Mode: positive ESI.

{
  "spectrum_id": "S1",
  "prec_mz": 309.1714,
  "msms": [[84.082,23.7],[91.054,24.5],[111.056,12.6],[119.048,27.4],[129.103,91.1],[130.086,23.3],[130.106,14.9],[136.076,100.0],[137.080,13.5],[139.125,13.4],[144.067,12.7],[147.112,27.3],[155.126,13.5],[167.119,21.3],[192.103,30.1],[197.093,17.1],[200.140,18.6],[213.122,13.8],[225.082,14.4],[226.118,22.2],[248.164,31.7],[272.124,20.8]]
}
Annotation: Fragments with one fitting formula: 139.125 C8H15N2+, 111.056 C5H7N2O+, 84.082 C5H10N+. Often a marker: 84.082 (lysine or pipecolate immonium); isomers are possible. No formula scored well. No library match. Retention 28 s.

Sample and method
Species: Homo sapiens
MS platform: maXis
Material: breast milk
Method: RPLC positive mode, maXis impact HD
Dataset: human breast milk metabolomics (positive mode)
